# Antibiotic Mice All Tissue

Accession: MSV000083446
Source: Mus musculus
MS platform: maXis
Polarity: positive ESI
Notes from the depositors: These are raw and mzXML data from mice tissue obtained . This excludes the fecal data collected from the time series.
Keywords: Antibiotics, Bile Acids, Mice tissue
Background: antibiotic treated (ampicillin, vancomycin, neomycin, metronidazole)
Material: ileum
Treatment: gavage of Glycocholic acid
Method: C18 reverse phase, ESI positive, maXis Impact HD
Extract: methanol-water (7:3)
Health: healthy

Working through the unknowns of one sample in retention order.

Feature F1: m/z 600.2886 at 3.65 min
**dominant (>60%)** 147.0440 [C9H7O2+]; 204.1013 [C12H14NO2+]
**major (25-60%)** 129.1027 [C6H13N2O+]; 150.0908 [C9H12NO+]; 180.0994; 198.1130 [C10H16NO3+]; 213.1202; 216.1217 [C10H18NO4+]; 229.1531 [C11H21N2O3+]; 234.1318 [C10H20NO5+]; 273.1557; 275.1736 [C16H23N2O2+]; 370.2117 [C21H28N3O3+]; 382.2073 [C16H32NO9+]; 400.2210 [C22H30N3O4+]; 418.2330 [C22H32N3O5+]; 516.2505 [C30H34N3O5+]; 546.2526 [C28H38N2O9+•]
What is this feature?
C31H42N3O9+; most likely C31H41N3O9 as [M+H]+. No structure assigned. This scan alone may not settle the call. Estimated probability 0.82.
Chance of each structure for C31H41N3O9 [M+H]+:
- O=C(C=Cc1ccc(O)cc1)NCCCN(CCCCNCC(=O)C(O)C(O)C(O)CO)C(=O)C=Cc1ccc(O)cc1 (in silico): 0.11
- not listed: 0.89

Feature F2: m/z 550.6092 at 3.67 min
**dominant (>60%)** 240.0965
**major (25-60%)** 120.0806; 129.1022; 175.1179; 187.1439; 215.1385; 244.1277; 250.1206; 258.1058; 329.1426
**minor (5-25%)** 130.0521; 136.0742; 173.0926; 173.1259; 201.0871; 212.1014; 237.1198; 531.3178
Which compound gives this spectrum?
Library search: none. No formula scored well.

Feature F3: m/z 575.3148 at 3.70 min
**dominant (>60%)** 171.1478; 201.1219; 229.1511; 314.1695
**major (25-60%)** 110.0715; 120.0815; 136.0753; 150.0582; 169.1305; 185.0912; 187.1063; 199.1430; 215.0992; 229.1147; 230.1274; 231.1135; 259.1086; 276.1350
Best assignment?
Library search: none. No formula scored well.

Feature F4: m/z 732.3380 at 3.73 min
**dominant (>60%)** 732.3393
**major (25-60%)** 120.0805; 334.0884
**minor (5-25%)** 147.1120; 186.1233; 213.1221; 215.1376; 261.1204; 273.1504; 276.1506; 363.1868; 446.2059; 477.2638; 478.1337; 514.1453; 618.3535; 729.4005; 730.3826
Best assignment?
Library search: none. No formula scored well. Low-mass fragments fit 147.1120 C6H15N2O2+.

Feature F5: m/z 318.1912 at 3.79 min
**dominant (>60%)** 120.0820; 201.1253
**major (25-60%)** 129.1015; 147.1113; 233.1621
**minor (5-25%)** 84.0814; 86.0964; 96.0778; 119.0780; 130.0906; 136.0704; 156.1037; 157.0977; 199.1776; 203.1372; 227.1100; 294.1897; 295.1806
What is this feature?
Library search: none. No formula scored well. Low-mass fragments fit 147.1113 C6H15N2O2+, 86.0964 C5H12N+, 84.0814 C5H10N+. Often a marker: 86.0964 (leucine or isoleucine immonium); isomers are possible.

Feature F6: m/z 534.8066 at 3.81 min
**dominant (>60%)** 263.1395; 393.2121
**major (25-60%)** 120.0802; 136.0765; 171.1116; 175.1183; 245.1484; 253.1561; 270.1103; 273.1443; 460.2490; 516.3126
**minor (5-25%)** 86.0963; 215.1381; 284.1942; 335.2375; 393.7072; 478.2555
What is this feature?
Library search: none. No formula scored well. Low-mass fragments fit 136.0765 C8H10NO+, 86.0963 C5H12N+. Often a marker: 136.0765 (tyrosine immonium), 86.0963 (leucine or isoleucine immonium); isomers are possible.

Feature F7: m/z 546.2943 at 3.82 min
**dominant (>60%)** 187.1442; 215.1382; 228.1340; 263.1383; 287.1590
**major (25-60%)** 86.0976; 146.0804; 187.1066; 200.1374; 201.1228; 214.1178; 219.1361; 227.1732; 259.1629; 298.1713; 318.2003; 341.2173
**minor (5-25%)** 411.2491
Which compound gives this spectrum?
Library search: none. No formula scored well. Low-mass fragments fit 146.0804 C6H12NO3+.

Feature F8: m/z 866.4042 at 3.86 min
**dominant (>60%)** 866.4030 [C41H56N9O12+ precursor]
**minor (5-25%)** 159.0906 [C10H11N2+]; 333.1899; 433.1698; 491.2583; 516.2064; 534.2156
**trace (<5%)** 120.0829; 147.1122 [C6H15N2O2+]; 261.1209; 320.1237; 334.1945; 376.1490; 403.1569; 434.2344; 506.2225; 606.2878; 848.3887 [C41H54N9O11+]
Best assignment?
Best ion formula, uncertain: C41H56N9O12+. Estimated probability 0.64.

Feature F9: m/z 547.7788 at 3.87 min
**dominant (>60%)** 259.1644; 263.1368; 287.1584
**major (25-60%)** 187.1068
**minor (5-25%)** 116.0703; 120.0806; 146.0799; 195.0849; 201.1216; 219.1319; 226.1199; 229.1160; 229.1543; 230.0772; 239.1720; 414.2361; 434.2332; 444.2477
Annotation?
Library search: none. No formula scored well. Low-mass fragments fit 146.0799 C6H12NO3+, 116.0703 C5H10NO2+.

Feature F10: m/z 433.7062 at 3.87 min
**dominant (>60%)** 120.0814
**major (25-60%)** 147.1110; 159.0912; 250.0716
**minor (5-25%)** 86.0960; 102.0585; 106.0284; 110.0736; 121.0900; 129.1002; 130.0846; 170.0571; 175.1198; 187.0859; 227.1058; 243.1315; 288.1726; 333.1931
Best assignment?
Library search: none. No formula scored well. Low-mass fragments fit 159.0912 C10H11N2+, 86.0960 C5H12N+. Often a marker: 159.0912 (tryptophan immonium), 86.0960 (leucine or isoleucine immonium); isomers are possible.

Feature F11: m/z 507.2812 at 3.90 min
**dominant (>60%)** 120.0805; 136.0760 [C8H10NO+]
**major (25-60%)** 86.0982; 231.1109 [C13H15N2O2+]; 249.1219 [C13H17N2O3+]
**minor (5-25%)** 110.0744; 143.1186 [C7H15N2O+]; 155.0774; 167.0799 [C8H11N2O2+]; 175.1185 [C6H15N4O2+]; 185.0958 [C13H13O+]; 189.0715; 197.1227 [C5H17N4O4+]; 201.1234 [C9H17N2O3+]; 204.0995; 205.0949; 229.1544 [C11H21N2O3+]; 250.1235
What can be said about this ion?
Best ion formula, uncertain: C25H39N4O7+. Estimated probability 0.52.

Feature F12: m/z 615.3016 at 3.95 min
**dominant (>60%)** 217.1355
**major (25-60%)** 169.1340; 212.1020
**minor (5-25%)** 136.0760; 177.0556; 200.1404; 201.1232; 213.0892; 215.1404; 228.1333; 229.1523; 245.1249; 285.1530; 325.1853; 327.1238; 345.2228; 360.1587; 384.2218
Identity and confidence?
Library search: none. No formula scored well. Low-mass fragments fit 169.1340 C9H17N2O+, 136.0760 C8H10NO+.

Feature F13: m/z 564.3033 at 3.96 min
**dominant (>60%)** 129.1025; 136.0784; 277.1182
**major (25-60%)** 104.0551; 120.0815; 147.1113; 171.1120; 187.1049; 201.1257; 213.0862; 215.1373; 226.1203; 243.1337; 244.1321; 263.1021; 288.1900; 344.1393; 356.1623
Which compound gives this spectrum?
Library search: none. No formula scored well. Low-mass fragments fit 147.1113 C6H15N2O2+, 129.1025 C6H13N2O+.

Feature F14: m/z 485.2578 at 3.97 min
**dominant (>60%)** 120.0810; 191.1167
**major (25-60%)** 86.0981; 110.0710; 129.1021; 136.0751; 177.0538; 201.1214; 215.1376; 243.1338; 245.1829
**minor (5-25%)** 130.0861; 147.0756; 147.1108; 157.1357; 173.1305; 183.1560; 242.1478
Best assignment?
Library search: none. No formula scored well. Low-mass fragments fit 147.0756 C5H11N2O3+.

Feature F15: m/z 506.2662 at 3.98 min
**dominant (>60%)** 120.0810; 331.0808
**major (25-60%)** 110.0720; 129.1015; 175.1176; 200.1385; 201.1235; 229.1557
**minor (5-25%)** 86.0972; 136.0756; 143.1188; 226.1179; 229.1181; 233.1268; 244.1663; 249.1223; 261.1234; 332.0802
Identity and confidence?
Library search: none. No formula scored well. Low-mass fragments fit 143.1188 C7H15N2O+, 86.0972 C5H12N+. Often a marker: 86.0972 (leucine or isoleucine immonium); isomers are possible.

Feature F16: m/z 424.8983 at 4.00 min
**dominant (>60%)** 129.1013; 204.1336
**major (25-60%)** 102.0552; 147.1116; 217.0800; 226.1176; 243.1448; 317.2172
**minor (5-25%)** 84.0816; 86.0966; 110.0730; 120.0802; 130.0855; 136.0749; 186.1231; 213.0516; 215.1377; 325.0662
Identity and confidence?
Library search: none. No formula scored well. Low-mass fragments fit 147.1116 C6H15N2O2+, 102.0552 C4H8NO2+, 86.0966 C5H12N+, 84.0816 C5H10N+. Often a marker: 84.0816 (lysine or pipecolate immonium); isomers are possible.

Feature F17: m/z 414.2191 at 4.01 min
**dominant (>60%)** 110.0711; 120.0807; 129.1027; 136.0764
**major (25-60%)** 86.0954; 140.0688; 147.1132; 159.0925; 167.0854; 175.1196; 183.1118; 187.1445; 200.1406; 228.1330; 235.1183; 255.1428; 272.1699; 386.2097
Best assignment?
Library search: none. No formula scored well. Low-mass fragments fit 136.0764 C8H10NO+, 129.1027 C6H13N2O+, 86.0954 C5H12N+. Often a marker: 136.0764 (tyrosine immonium), 86.0954 (leucine or isoleucine immonium); isomers are possible.

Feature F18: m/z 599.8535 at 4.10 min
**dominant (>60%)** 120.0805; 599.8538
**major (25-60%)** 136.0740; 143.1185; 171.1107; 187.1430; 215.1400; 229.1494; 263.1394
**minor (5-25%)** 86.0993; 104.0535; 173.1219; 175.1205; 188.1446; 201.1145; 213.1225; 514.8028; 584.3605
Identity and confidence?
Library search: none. No formula scored well. Low-mass fragments fit 143.1185 C7H15N2O+.

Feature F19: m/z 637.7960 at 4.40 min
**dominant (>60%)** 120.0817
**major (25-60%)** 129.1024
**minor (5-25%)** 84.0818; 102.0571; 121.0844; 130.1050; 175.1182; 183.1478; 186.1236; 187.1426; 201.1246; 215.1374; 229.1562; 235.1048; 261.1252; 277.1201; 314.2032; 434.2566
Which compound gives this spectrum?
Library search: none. No formula scored well. Low-mass fragments fit 84.0818 C5H10N+.

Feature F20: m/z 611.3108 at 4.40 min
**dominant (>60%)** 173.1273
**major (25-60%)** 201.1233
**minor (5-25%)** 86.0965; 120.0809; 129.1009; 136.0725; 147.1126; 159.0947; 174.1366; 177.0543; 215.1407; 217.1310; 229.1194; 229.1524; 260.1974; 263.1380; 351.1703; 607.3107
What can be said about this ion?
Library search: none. No formula scored well. Low-mass fragments fit 86.0965 C5H12N+.

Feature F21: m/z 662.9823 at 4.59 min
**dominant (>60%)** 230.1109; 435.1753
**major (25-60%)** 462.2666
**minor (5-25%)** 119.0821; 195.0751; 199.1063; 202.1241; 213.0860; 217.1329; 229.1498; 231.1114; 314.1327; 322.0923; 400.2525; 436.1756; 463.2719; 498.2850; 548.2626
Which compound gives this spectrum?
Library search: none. No formula scored well.

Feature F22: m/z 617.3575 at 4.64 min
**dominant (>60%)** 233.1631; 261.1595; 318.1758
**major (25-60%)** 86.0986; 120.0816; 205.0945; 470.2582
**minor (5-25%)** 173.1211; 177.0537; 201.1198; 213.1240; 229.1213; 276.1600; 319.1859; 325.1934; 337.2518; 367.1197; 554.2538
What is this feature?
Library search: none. No formula scored well.

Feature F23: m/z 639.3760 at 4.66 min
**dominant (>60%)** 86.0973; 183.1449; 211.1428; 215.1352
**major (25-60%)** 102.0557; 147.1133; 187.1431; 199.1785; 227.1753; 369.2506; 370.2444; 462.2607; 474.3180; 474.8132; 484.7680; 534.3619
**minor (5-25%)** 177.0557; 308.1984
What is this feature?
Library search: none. No formula scored well. Low-mass fragments fit 102.0557 C4H8NO2+, 86.0973 C5H12N+. Often a marker: 86.0973 (leucine or isoleucine immonium); isomers are possible.

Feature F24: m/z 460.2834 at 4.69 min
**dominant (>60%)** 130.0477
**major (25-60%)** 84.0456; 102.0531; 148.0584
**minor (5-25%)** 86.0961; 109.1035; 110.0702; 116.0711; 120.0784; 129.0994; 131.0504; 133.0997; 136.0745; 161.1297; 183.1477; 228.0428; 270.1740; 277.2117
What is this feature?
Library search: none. No formula scored well. Low-mass fragments fit 116.0711 C5H10NO2+, 86.0961 C5H12N+.

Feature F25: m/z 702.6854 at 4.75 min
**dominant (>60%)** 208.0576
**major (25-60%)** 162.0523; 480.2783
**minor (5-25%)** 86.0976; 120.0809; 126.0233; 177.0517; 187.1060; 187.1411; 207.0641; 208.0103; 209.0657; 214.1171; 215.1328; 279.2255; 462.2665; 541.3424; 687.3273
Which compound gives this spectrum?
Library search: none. No formula scored well.
